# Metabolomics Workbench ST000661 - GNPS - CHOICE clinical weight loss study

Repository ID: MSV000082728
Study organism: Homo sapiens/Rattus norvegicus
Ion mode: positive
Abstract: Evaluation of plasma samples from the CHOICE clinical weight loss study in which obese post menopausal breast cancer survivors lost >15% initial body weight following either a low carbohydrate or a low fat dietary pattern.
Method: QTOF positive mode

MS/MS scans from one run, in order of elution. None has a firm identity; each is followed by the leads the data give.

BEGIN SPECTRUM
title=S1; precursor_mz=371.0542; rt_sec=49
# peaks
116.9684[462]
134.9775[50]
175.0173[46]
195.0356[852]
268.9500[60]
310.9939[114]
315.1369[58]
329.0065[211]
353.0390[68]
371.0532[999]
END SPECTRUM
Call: Reads as metal adduct ion. Confidence 0.78.

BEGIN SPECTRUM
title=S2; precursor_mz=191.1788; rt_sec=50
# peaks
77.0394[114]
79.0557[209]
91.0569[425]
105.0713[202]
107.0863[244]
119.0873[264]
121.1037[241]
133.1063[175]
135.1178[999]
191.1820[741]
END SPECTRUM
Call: Low-mass fragments fit 135.1178 C10H15+, 107.0863 C8H11+, 77.0394 C6H5+.

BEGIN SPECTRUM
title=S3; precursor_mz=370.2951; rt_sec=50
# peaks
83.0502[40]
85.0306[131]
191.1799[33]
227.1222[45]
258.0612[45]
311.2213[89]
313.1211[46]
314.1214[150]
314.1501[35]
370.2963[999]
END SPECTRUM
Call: Composition C21H40NO4+; not identified further.

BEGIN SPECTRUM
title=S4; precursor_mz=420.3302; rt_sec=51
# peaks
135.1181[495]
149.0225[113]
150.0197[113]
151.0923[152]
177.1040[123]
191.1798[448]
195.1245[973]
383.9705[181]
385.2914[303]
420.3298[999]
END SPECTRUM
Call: Tentative formulas, best first: C22H46NO6+ (45% of fragment height). Precursor loses H2O + NH3 to 385.2914. Low-mass fragments fit 135.1181 C10H15+.

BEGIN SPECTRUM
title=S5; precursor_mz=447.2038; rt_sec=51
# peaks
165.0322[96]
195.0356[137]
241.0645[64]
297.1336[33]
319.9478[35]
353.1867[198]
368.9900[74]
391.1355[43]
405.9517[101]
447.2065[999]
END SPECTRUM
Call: Not annotated.

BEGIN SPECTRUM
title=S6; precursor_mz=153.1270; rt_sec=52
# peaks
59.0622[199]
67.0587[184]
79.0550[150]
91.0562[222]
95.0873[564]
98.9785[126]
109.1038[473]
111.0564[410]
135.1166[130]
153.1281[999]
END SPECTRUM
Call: Composition C10H17O+; not identified further. Much of the strong signal is not assigned to this ion.

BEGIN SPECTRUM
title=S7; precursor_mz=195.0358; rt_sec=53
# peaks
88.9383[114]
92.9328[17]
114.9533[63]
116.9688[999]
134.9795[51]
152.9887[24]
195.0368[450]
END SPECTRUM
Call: Reads as inorganic or metal-containing ion. Confidence 0.80.

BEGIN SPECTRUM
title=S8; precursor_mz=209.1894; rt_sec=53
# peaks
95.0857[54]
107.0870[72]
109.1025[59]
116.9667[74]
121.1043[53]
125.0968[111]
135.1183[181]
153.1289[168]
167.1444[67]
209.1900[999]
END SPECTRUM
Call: Composition C14H25O+; not identified further. This scan alone may not settle the call.

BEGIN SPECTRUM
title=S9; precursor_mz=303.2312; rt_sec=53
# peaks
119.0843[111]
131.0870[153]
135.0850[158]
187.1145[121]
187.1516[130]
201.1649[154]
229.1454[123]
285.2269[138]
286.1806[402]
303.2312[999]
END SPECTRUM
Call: Composition C20H31O2+; not identified further.

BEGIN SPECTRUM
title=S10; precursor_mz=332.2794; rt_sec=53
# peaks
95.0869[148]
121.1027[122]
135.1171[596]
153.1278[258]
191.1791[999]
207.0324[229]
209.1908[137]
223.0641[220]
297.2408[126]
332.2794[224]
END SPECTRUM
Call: Composition C18H38NO4+; not identified further. This scan alone may not settle the call. Much of the strong signal is not assigned to this ion.

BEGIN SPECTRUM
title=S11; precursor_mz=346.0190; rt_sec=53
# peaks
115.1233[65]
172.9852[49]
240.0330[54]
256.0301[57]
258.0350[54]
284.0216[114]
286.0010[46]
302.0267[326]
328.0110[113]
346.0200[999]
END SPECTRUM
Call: Reads as metal adduct ion. Confidence 0.65.

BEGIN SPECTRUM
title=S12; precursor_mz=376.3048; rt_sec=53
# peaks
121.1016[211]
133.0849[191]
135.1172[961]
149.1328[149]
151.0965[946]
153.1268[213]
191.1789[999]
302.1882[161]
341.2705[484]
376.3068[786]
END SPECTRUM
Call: Tentative composition C20H42NO5+. Confidence 0.75.
Assigned peaks: 376.3068 C20H42NO5+ (precursor); 341.2705 C20H37O4+ (loss of H2O + NH3); 191.1789 C14H23+ (loss of C6H19NO5); 153.1268 C10H17O+; 151.0965 C6H15O4+; 149.1328 C11H17+; 135.1172 C10H15+; 121.1016 C9H13+

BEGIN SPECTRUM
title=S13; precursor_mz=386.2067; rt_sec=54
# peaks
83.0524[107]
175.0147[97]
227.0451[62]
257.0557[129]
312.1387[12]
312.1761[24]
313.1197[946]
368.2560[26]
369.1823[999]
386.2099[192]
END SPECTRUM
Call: Tentative composition C19H33NO5P+. Confidence 0.57.
Assigned peaks: 386.2099 C19H33NO5P+ (precursor); 369.1823 C19H30O5P+ (loss of NH3); 313.1197 C15H22O5P+ (loss of C4H11N); 257.0557 C11H14O5P+ (loss of C8H19N); 227.0451 C10H12O4P+ (loss of C9H21NO); 175.0147 C6H8O4P+

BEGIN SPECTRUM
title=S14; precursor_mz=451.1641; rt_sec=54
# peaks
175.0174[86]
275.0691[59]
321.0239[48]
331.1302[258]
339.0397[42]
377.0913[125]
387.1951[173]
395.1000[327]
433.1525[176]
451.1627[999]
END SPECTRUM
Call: Precursor loses H2O to 433.1525, C4H8 to 395.1000.

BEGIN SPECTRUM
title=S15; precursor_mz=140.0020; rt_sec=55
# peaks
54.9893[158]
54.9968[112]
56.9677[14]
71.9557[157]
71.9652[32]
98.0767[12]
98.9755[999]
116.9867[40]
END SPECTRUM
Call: Reads as inorganic or metal-containing ion. Confidence 0.80.

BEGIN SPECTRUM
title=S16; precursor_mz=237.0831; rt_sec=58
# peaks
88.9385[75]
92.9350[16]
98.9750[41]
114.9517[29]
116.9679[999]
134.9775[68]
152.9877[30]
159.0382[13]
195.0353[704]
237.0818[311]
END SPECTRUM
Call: Reads as calcium adduct ion (CaC8H21O3S+). Confidence 0.93.

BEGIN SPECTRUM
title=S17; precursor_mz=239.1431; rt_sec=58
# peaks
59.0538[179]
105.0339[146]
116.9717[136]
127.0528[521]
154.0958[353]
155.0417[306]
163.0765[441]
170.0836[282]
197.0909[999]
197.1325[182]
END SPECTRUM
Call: Precursor loses C2H2O to 197.1325.

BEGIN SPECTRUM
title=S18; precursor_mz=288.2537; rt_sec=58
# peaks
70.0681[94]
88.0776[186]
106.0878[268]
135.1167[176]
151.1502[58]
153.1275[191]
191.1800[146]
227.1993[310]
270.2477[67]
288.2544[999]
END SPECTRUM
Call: Composition C16H34NO3+; not identified further. This scan alone may not settle the call.

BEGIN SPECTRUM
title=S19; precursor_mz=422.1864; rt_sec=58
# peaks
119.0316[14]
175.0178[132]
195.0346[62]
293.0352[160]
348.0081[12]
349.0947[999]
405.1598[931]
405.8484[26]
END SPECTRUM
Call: Precursor loses NH3 to 405.1598.

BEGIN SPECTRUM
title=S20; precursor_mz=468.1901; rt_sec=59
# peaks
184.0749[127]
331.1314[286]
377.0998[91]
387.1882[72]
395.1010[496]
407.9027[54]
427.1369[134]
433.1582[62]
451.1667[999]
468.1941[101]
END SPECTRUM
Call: Tentative formulas, best first: C24H30F3NO3P+ (84% of fragment height); C25H30ClF3NO2+ (84% of fragment height); C23H29F3N3O2S+ (84% of fragment height).

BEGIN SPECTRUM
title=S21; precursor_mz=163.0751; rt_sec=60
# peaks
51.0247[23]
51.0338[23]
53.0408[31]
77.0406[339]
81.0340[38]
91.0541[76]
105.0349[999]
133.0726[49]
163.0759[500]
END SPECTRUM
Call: Composition C10H11O2+; not identified further. This scan alone may not settle the call.

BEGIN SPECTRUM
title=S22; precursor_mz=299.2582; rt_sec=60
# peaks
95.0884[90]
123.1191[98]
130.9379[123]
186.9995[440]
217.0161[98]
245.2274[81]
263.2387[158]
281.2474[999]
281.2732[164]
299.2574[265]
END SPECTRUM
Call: Composition C18H35O3+; not identified further. This scan alone may not settle the call. Confidence 0.97.
Assigned peaks: 299.2574 C18H35O3+ (precursor); 281.2474 C18H33O2+ (loss of H2O); 263.2387 C18H31O+ (loss of 2 H2O); 245.2274 C18H29+ (loss of 3 H2O)
Possible structures for C18H34O3 [M+H]+ (probability): 10-Oxooctadecanoic acid, CCCCCCCCC(=O)CCCCCCCCC(=O)O 0.17; 12-Oxooctadecanoic acid, CCCCCCC(=O)CCCCCCCCCCC(=O)O 0.09; 9-Oxooctadecanoic acid, CCCCCCCCCC(=O)CCCCCCCC(=O)O 0.04; 11-Oxooctadecanoic acid, CCCCCCCC(=O)CCCCCCCCCC(=O)O 0.03; something else 0.67

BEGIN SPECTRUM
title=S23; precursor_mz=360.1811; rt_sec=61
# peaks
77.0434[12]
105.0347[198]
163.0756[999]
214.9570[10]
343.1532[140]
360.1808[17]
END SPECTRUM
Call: [M+NH4]+ of C20H22O5; a weak lead is Di(propylene glycol) dibenzoate, CC(COCC(C)OC(=O)c1ccccc1)OC(=O)c1ccccc1 or something close to it. Confidence 0.58.
Assigned peaks: 360.1808 C20H26NO5+ (precursor); 343.1532 C20H23O5+ (loss of NH3); 163.0756 C10H11O2+ (loss of C10H15NO3); 105.0347 C7H5O+
Possible structures for C20H22O5 [M+NH4]+ (probability): Di(propylene glycol) dibenzoate, CC(COCC(C)OC(=O)c1ccccc1)OC(=O)c1ccccc1 0.40; 3-(3-benzoyloxypropoxy)propyl benzoate, O=C(OCCCOCCCOC(=O)c1ccccc1)c1ccccc1 0.08; 2-(2-benzoyloxypropoxy)propyl benzoate, CC(COC(=O)c1ccccc1)OCC(C)OC(=O)c1ccccc1 0.04; 2-(1-benzoyloxypropan-2-yloxy)propyl benzoate, CC(COC(=O)c1ccccc1)OC(C)COC(=O)c1ccccc1 0.03; something else 0.45

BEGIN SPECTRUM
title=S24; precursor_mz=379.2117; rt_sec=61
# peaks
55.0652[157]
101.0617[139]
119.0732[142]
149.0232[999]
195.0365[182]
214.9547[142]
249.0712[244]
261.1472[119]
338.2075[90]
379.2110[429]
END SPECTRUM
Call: Tentative composition C21H31O6+. Class: Benzene and substituted derivatives. Confidence 0.59.
Assigned peaks: 379.2110 C21H31O6+ (precursor); 261.1472 C16H21O3+ (loss of C5H10O3); 149.0232 C8H5O3+

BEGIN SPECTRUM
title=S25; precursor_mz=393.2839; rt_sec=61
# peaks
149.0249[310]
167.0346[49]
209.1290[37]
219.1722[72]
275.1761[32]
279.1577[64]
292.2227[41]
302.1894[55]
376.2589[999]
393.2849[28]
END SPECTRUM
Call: Tentative composition C21H37N4O3+. Confidence 0.64.
Assigned peaks: 393.2849 C21H37N4O3+ (precursor); 376.2589 C21H34N3O3+ (loss of NH3)
Possible structures for C21H33N3O3 [M+NH4]+ (probability): CC(C)(C)C(=O)Nc1cc(NC(=O)C(C)(C)C)cc(NC(=O)C(C)(C)C)c1 0.25; something else 0.75

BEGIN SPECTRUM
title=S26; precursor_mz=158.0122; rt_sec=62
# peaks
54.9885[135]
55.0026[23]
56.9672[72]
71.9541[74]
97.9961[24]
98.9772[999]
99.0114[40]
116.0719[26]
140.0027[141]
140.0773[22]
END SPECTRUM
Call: Reads as inorganic or metal-containing ion. Confidence 0.80.

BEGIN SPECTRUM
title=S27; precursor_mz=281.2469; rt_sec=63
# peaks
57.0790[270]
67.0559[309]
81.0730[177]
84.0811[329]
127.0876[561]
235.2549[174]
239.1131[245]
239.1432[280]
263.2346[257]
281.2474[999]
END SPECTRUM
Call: Precursor loses H2O to 263.2346.

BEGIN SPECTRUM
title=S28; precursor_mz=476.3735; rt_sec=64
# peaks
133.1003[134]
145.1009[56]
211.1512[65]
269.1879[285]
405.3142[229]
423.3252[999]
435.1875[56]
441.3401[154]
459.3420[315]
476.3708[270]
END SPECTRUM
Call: Composition C29H50NO4+; not identified further. This scan alone may not settle the call. Confidence 0.94.
Assigned peaks: 476.3708 C29H50NO4+ (precursor); 423.3252 C29H43O2+ (loss of 2 H2O + NH3); 405.3142 C29H41O+ (loss of H9NO3); 145.1009 C11H13+; 133.1003 C10H13+

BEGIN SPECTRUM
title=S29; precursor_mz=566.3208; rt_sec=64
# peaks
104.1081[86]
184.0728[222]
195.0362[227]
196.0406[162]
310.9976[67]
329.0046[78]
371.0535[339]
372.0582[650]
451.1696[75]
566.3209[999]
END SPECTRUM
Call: Tentative composition C28H50NNaO7P+. This scan alone may not settle the call.

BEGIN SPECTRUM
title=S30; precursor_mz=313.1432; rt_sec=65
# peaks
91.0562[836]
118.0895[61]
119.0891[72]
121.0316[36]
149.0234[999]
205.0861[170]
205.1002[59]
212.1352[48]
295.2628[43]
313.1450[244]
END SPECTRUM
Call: Likely Benzyl butyl phthalate, CCCCOC(=O)c1ccccc1C(=O)OCc1ccccc1 or a close isomer (C19H20O4, [M+H]+). This scan alone may not settle the call. Confidence 0.80.
Assigned peaks: 313.1450 C19H21O4+ (precursor); 205.1002 C16H13+ (loss of C3H8O4); 205.0861 C12H13O3+ (loss of C7H8O); 149.0234 C8H5O3+ (loss of C11H16O)
Possible structures for C19H20O4 [M+H]+ (probability): Benzyl butyl phthalate, CCCCOC(=O)c1ccccc1C(=O)OCc1ccccc1 0.80; something else 0.20

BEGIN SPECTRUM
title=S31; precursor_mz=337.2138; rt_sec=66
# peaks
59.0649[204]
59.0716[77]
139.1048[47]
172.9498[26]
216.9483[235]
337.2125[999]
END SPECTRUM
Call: Tentative composition C18H34KO3+. Another ion of the same compound would help confirm this.

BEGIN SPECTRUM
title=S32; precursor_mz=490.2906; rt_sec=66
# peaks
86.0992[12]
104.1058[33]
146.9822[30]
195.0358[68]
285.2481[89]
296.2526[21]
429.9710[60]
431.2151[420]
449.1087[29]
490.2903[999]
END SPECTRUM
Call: A weak lead: LPC 14:0, C22H46NO7P, [M+Na]+. Confidence 0.51.
Assigned peaks: 490.2903 C22H46NNaO7P+ (precursor); 431.2151 C19H37NaO7P+ (loss of C3H9N); 146.9822 C2H5NaO4P+; 104.1058 C5H14NO+

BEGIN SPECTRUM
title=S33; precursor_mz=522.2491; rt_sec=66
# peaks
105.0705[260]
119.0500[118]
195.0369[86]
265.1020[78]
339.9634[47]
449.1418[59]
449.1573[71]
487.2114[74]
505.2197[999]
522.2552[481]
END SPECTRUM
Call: Tentative formulas, best first: C30H36NO7+ (74% of fragment height). Under C30H36NO7+: fragments: 505.2197 C30H33O7+, 487.2114 C30H31O6+, 449.1573 C26H25O7+, 265.1020 C21H13+, 119.0500 C8H7O+, 105.0705 C8H9+. Precursor loses NH3 to 505.2197.

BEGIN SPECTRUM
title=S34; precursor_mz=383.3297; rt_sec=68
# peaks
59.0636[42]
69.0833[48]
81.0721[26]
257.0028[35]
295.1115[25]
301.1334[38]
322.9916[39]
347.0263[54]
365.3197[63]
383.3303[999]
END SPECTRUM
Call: Tentative composition C27H43O+. This scan alone may not settle the call.
